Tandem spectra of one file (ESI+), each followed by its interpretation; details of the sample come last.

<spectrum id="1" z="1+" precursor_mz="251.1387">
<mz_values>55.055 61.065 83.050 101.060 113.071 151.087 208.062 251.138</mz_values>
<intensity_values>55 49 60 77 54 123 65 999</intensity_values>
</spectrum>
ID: Tentative composition C13H19N2O3+. Confidence 0.78. Retention 35 s.
Fragment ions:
- 251.138 C13H19N2O3+ precursor
- 151.087 C8H11N2O+ loss of C5H8O2
- 113.071 C5H9N2O+ loss of C8H10O2
- 101.060 C5H9O2+ loss of C8H10N2O
- 83.050 C5H7O+ loss of C8H12N2O2
- 61.065 C3H9O+ loss of C10H10N2O2
- 55.055 C4H7+ loss of C9H12N2O3
Possible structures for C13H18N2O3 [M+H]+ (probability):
- Bohemamine D, CC(C)=CC(=O)NC1=CC(=O)C2(O)CCC(C)N12 0.16
- 4-(4-acetamidoanilino)pentanoic acid, CC(=O)Nc1ccc(NC(C)CCC(=O)O)cc1 0.08
- 4-(3-acetamidoanilino)pentanoic acid, CC(=O)Nc1cccc(NC(C)CCC(=O)O)c1 0.05
- other 0.71

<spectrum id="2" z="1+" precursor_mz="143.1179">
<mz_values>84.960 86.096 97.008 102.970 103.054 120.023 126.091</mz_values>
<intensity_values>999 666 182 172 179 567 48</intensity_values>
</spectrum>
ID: C7H15N2O+; most likely C7H14N2O as [M+H]+. No structure assigned. Much of the strong signal is not assigned to this ion. Retention 37 s.

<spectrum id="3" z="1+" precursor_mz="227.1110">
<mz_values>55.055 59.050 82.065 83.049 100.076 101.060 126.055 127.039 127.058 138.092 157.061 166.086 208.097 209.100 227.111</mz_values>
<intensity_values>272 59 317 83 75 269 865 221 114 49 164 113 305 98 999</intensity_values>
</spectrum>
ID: The ion is C11H16NO4+. What was isolated is the M+1 isotope of that ion. Confidence 0.95. Retention 38 s.

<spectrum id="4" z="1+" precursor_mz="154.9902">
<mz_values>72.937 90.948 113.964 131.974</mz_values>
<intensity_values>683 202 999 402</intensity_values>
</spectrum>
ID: Likely inorganic or metal-containing ion. Confidence 0.80. Retention 38 s.

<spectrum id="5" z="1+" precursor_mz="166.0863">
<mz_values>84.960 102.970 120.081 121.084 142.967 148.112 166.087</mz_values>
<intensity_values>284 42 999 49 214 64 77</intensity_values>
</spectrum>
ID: [M+H]+ of C9H11NO2, probably Phenylalanine, NC(Cc1ccccc1)C(=O)O. This scan alone may not settle the call. Confidence 0.81. Retention 39 s.
Fragment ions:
- 166.087 C9H12NO2+ precursor
- 120.081 C8H10N+ phenylalanine immonium
Possible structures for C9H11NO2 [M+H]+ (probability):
- Phenylalanine, NC(Cc1ccccc1)C(=O)O 0.81
- other 0.19

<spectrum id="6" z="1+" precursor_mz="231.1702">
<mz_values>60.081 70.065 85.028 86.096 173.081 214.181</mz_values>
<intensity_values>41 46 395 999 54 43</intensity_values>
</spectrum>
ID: C11H23N2O3+; most likely C11H22N2O3 as [M+H]+. No structure assigned. Confidence 0.95. Retention 40 s.
Fragment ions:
- 86.096 C5H12N+ loss of C6H11NO3
- 85.028 C4H5O2+ loss of C7H18N2O
- 70.065 C4H8N+ loss of C7H15NO3
- 60.081 C3H10N+ loss of C8H13NO3
Possible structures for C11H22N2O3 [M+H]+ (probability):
- H-Ile-Val-OH, CCC(C)C(N)C(=O)NC(C(=O)O)C(C)C 0.11
- Leucylvaline, CC(C)CC(N)C(=O)NC(C(=O)O)C(C)C 0.05
- other 0.84

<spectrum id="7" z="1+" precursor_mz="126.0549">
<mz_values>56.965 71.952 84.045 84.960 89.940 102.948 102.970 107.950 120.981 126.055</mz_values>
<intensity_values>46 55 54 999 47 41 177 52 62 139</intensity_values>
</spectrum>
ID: The ion is C6H8NO2+. This scan alone may not settle the call. Much of the strong signal is not assigned to this ion. Retention 40 s.

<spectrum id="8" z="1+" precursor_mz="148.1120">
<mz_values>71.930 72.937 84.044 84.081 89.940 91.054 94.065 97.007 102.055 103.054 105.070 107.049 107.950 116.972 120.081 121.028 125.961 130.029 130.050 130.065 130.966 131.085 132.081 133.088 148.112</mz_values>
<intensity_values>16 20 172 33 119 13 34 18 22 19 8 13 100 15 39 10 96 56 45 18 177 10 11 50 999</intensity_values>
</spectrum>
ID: The ion is C10H14N+. This ion alone may not settle the call. Retention 40 s.

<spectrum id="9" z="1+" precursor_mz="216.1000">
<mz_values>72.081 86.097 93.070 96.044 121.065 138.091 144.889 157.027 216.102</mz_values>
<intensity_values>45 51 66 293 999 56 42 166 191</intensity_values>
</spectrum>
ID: C13H14NO2+; most likely C13H13NO2 as [M+H]+. No structure assigned. Confidence 0.84. Retention 43 s.
Fragment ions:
- 216.102 C13H14NO2+ precursor
- 121.065 C8H9O+ loss of C5H5NO
- 96.044 C5H6NO+ loss of C8H8O
- 93.070 C7H9+ loss of C6H5NO2

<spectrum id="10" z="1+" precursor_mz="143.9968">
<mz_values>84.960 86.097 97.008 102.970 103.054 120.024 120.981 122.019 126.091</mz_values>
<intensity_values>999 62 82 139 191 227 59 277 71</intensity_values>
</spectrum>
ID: Likely inorganic or metal-containing ion. This scan alone may not settle the call. Confidence 0.78. Retention 43 s.

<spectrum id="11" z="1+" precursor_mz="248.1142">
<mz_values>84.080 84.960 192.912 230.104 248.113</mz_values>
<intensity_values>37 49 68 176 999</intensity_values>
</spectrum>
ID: C11H14N5O2+; most likely C11H13N5O2 as [M+H]+. No structure assigned. This scan alone may not settle the call. Confidence 0.71. Retention 45 s.
Fragment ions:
- 248.113 C11H14N5O2+ precursor
- 230.104 C11H12N5O+ loss of H2O
- 84.080 C5H10N+ loss of C6H4N4O2

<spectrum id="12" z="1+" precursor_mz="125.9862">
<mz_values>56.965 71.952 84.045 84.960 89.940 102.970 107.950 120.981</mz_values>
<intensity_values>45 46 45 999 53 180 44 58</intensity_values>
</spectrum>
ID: Likely inorganic or metal-containing ion. Confidence 0.80. Retention 45 s.

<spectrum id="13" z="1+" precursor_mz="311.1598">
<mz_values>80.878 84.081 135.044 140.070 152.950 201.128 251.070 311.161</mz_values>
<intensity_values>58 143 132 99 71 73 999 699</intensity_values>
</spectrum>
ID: Tentative composition C15H23N2O5+. This scan alone may not settle the call. Much of the strong signal is not assigned to this ion. Retention 52 s.

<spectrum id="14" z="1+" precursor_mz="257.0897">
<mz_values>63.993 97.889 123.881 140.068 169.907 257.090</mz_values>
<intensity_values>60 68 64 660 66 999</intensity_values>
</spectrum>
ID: Tentative composition C12H14N2NaO3+. Retention 53 s.

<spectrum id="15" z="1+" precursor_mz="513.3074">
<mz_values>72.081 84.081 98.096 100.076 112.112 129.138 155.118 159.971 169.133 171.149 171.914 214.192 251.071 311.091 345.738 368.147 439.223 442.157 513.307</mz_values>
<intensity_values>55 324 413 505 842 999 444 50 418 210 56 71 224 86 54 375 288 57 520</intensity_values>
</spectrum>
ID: Small ions: 171.149 C9H19N2O+, 169.133 C9H17N2O+, 155.118 C8H15N2O+, 129.138 C7H17N2+, 112.112 C7H14N+, 100.076 C5H10NO+, 98.096 C6H12N+, 84.081 C5H10N+, 72.081 C4H10N+. Possible markers: 84.081 (lysine or pipecolate immonium). Retention 56 s.

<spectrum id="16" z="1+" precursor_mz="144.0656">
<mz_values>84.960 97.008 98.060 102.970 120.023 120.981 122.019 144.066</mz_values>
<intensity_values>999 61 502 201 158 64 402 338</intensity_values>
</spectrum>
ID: Tentative composition C6H10NO3+. The call may need more than this one scan. Much of the strong signal is not assigned to this ion. Retention 59 s.

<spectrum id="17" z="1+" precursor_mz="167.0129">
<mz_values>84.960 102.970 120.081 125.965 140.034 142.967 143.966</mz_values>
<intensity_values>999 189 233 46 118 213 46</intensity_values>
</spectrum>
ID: Reads as calcium adduct ion (CaC5H7N2O2+). Confidence 0.86. Retention 60 s.

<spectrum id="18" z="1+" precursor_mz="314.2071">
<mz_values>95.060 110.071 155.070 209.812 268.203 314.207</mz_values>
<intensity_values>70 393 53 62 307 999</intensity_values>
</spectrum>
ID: C15H28N3O4+; most likely C15H27N3O4 as [M+H]+. No structure assigned. Confidence 0.85. Retention 61 s.
Fragment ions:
- 314.207 C15H28N3O4+ precursor
- 268.203 C14H26N3O2+ loss of CH2O2
- 155.070 C8H11O3+ loss of C7H17N3O
- 110.071 C5H8N3+
- 95.060 C5H7N2+

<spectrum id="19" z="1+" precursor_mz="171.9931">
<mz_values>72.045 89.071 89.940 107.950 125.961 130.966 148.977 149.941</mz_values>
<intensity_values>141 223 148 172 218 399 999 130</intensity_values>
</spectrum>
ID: Likely inorganic or metal-containing ion. Confidence 0.80. Retention 62 s.

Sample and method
Organism or sample type: Rattus
Mass spectrometer: Q Exactive
Preparation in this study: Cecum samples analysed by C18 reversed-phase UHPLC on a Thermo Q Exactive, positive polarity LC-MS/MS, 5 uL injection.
Material: cecum
Method: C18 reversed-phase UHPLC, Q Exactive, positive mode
Data set: SEED - Rat Cecum
MassIVE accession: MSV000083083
